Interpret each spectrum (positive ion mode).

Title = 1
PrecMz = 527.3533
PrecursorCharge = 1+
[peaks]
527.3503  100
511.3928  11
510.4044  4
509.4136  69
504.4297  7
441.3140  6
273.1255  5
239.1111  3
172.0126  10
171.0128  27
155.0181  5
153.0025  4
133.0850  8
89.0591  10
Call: Low-mass fragments fit 133.0850 C6H13O3+, 89.0591 C4H9O2+. tR 5.3 min.

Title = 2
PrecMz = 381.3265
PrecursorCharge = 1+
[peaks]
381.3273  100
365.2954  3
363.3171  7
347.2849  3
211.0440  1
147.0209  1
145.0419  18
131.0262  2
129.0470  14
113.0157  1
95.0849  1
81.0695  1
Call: Losses from the precursor: H2O to 363.3171. Low-mass fragments fit 95.0849 C7H11+, 81.0695 C6H9+. tR 5.0 min.

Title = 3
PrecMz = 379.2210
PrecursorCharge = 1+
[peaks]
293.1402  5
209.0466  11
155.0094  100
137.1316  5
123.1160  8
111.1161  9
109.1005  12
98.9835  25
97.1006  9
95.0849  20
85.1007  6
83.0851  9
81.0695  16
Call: Best ion formula, uncertain: C18H36O6P+. Another ion of the same compound would help confirm this. tR 5.3 min.
Annotated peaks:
81.0695 = C6H9+
83.0851 = C6H11+
85.1007 = C6H13+
95.0849 = C7H11+
97.1006 = C7H13+
98.9835 = H4O4P+
109.1005 = C8H13+
111.1161 = C8H15+
123.1160 = C9H15+
137.1316 = C10H17+
155.0094 = C3H8O5P+

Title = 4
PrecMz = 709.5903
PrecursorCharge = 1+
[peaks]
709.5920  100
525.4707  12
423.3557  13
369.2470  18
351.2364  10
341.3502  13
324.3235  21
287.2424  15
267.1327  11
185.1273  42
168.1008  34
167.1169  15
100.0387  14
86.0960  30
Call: Low-mass fragments fit 167.1169 C9H15N2O+, 100.0387 C4H6NO2+, 86.0960 C5H12N+. tR 4.7 min.

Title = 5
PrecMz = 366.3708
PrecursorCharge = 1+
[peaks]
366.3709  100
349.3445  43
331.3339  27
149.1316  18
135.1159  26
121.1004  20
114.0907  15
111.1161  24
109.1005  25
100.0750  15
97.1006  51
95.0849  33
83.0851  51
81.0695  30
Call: Likely formula C24H47NO ([M+H]+, ion C24H48NO+). tR 6.0 min.
Annotated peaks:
81.0695 = C6H9+
83.0851 = C6H11+
95.0849 = C7H11+
97.1006 = C7H13+
100.0750 = C5H10NO+
109.1005 = C8H13+
111.1161 = C8H15+
114.0907 = C6H12NO+
121.1004 = C9H13+
135.1159 = C10H15+
149.1316 = C11H17+
331.3339 = C24H43+
349.3445 = C24H45O+
366.3709 = C24H48NO+ precursor

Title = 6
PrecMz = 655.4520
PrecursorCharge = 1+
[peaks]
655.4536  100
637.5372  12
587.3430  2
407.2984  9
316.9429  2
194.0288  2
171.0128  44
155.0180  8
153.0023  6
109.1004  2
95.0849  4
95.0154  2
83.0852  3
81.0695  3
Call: Low-mass fragments fit 95.0849 C7H11+, 83.0852 C6H11+, 81.0695 C6H9+. tR 5.3 min.

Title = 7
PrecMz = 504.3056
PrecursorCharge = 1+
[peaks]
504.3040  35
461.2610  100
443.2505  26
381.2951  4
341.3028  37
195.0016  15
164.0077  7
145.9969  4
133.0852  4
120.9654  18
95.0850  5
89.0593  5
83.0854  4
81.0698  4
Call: Best ion formula, uncertain: C25H47NO7P+. The call may need more than this one scan. Much of the strong signal is not assigned to this ion. tR 5.1 min.

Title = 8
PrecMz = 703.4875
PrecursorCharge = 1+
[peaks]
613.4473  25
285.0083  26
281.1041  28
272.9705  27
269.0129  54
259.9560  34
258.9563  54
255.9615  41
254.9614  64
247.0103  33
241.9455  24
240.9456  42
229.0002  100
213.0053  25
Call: No annotation. tR 6.3 min.

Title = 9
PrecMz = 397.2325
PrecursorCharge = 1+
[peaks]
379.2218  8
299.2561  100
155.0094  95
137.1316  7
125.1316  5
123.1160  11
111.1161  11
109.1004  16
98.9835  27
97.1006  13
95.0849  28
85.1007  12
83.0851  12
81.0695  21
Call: Probably LPA 15:0, C18H37O7P, as [M+H]+. tR 5.2 min.
Annotated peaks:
81.0695 = C6H9+
83.0851 = C6H11+
85.1007 = C6H13+
95.0849 = C7H11+
97.1006 = C7H13+
98.9835 = H4O4P+
109.1004 = C8H13+
111.1161 = C8H15+
123.1160 = C9H15+
125.1316 = C9H17+
137.1316 = C10H17+
155.0094 = C3H8O5P+
299.2561 = C18H35O3+
379.2218 = C18H36O6P+

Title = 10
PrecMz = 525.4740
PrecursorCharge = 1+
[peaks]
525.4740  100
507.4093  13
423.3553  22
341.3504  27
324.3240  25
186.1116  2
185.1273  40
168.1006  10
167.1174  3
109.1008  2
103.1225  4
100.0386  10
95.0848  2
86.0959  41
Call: Low-mass fragments fit 167.1174 C9H15N2O+, 103.1225 C5H15N2+, 100.0386 C4H6NO2+, 95.0848 C7H11+, 86.0959 C5H12N+. tR 4.7 min.

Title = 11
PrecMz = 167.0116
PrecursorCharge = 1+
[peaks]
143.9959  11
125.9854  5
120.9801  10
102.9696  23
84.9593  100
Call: Reads as inorganic or metal-containing ion. tR 5.0 min.

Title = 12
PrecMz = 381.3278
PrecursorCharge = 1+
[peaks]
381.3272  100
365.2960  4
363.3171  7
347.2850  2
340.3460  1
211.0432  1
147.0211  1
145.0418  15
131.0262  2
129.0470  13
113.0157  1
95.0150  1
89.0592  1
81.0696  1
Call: Losses from the precursor: H2O to 363.3171. Low-mass fragments fit 89.0592 C4H9O2+, 81.0696 C6H9+. tR 5.4 min.

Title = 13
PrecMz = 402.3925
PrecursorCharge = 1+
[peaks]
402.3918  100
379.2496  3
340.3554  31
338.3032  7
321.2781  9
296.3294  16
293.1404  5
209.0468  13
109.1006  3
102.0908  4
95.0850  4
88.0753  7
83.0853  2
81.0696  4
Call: Best ion formula, uncertain: C24H52NO3+. tR 5.0 min.
Annotated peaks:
81.0696 = C6H9+
83.0853 = C6H11+
88.0753 = C4H10NO+
95.0850 = C7H11+
102.0908 = C5H12NO+
109.1006 = C8H13+
296.3294 = C20H42N+
340.3554 = C22H46NO+
402.3918 = C24H52NO3+ precursor

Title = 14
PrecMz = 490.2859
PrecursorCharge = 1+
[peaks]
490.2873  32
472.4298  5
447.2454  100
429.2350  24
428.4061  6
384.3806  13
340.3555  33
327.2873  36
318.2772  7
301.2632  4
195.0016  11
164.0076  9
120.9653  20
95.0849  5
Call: A weak lead: LPE 17:0, C22H46NO7P, [M+Na]+. tR 5.0 min.
Annotated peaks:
95.0849 = C7H11+
164.0076 = C2H8NNaO4P+
195.0016 = C3H9NaO6P+
318.2772 = C21H36NO+
327.2873 = C20H39O3+
429.2350 = C20H39NaO6P+
447.2454 = C20H41NaO7P+
490.2873 = C22H46NNaO7P+ precursor

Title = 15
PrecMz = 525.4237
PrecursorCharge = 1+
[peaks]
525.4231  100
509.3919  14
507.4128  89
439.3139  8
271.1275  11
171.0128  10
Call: Losses from the precursor: H2O to 507.4128. Candidate ion formulas, none certain: C30H57N2O5+ (77% of fragment height). Top candidate: [M+H]+ of C30H56N2O5. If C30H57N2O5+: peaks explained: 509.3919 C29H53N2O5+, 507.4128 C30H55N2O4+, 439.3139 C24H43N2O5+, 271.1275 C12H19N2O5+. tR 5.5 min.

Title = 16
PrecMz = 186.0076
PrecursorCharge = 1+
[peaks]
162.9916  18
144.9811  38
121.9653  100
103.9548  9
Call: Reads as inorganic or metal-containing ion. tR 6.0 min.

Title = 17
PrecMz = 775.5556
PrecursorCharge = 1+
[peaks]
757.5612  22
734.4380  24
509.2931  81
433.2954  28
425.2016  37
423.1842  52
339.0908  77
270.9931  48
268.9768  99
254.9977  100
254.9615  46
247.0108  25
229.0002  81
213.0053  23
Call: Unassigned. tR 6.2 min.

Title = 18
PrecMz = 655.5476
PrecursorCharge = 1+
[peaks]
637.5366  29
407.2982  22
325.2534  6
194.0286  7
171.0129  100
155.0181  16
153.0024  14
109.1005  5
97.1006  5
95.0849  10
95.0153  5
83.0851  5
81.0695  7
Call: Losses from the precursor: H2O to 637.5366. Low-mass fragments fit 109.1005 C8H13+, 97.1006 C7H13+, 95.0849 C7H11+, 83.0851 C6H11+, 81.0695 C6H9+. tR 6.2 min.

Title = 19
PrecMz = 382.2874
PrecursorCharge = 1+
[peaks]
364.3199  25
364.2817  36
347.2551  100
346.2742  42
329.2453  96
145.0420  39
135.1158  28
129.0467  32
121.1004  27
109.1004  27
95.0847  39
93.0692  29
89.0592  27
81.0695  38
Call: Low-mass fragments fit 135.1158 C10H15+, 121.1004 C9H13+, 109.1004 C8H13+, 95.0847 C7H11+, 93.0692 C7H9+, 89.0592 C4H9O2+, 81.0695 C6H9+. tR 4.9 min.

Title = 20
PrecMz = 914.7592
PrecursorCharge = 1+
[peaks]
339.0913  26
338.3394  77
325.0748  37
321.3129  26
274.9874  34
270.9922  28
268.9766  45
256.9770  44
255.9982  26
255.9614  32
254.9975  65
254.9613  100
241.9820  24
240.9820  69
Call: No confident match or formula. tR 5.4 min.

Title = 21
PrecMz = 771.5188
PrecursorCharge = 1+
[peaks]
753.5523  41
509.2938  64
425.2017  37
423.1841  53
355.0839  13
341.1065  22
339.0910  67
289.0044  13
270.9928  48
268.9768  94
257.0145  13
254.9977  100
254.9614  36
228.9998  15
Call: Unassigned. tR 5.8 min.

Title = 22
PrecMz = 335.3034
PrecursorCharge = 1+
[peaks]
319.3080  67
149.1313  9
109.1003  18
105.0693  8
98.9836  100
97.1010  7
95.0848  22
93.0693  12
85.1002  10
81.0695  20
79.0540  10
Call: Low-mass fragments fit 149.1313 C11H17+, 109.1003 C8H13+, 105.0693 C8H9+, 97.1010 C7H13+, 95.0848 C7H11+, 93.0693 C7H9+, 85.1002 C6H13+, 81.0695 C6H9+, 79.0540 C6H7+. tR 4.9 min.

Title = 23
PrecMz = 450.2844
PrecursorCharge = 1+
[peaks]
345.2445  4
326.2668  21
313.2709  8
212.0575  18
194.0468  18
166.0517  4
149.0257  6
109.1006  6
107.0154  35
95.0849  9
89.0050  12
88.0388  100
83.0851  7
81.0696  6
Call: Best ion formula, uncertain: C22H44NO6S+. tR 4.9 min.
Annotated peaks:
81.0696 = C6H9+
83.0851 = C6H11+
88.0388 = C3H6NO2+
89.0050 = C3H5OS+
95.0849 = C7H11+
107.0154 = C3H7O2S+
109.1006 = C8H13+
149.0257 = C5H9O3S+
166.0517 = C5H12NO3S+
194.0468 = C6H12NO4S+
212.0575 = C6H14NO5S+
313.2709 = C19H37O3+
326.2668 = C19H36NO3+
345.2445 = C19H37O3S+

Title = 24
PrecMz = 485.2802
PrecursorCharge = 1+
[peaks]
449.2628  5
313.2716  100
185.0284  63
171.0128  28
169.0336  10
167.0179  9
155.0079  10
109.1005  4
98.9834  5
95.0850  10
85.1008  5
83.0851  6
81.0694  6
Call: Low-mass fragments fit 95.0850 C7H11+, 85.1008 C6H13+, 83.0851 C6H11+, 81.0694 C6H9+. tR 5.1 min.

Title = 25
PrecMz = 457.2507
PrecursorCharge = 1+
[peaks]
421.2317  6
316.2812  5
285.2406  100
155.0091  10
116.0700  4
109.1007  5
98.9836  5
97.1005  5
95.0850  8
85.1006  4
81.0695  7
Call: Probably LPG 14:0, C20H41O9P, as [M+H]+. tR 4.8 min.
Annotated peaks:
81.0695 = C6H9+
85.1006 = C6H13+
95.0850 = C7H11+
97.1005 = C7H13+
98.9836 = H4O4P+
109.1007 = C8H13+
155.0091 = C3H8O5P+
285.2406 = C17H33O3+
421.2317 = C20H38O7P+

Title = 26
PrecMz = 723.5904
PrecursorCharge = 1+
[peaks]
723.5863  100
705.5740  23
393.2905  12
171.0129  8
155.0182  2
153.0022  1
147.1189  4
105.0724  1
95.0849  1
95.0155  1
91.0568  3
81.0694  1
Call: Low-mass fragments fit 95.0849 C7H11+, 81.0694 C6H9+. tR 5.6 min.

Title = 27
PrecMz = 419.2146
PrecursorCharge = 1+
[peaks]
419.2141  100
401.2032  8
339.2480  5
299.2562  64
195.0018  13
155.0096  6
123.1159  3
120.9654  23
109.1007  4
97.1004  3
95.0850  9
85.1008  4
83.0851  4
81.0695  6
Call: Ion formula C18H37NaO7P+; adduct and structure open. tR 5.2 min.

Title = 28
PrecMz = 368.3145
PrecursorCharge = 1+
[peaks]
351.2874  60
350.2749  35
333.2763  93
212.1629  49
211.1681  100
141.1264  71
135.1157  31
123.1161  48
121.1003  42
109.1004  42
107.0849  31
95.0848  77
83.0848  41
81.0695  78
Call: A weak lead: FA 20:1 amide of glycine, C22H41NO3, [M+H]+. tR 5.3 min.
Annotated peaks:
81.0695 = C6H9+
83.0848 = C6H11+
95.0848 = C7H11+
107.0849 = C8H11+
109.1004 = C8H13+
121.1003 = C9H13+
123.1161 = C9H15+
135.1157 = C10H15+
141.1264 = C9H17O+
211.1681 = C13H23O2+
212.1629 = C12H22NO2+
333.2763 = C22H37O2+
351.2874 = C22H39O3+

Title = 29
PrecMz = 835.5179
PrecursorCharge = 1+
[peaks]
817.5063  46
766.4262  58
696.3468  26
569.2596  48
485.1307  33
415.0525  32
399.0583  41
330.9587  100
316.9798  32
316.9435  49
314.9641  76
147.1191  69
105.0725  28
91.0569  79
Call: Losses from the precursor: H2O to 817.5063. tR 6.0 min.

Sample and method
Mass spectrometer: Q Exactive
Run type: blank
Study: Bacterized roots 3 (missing samples)
MassIVE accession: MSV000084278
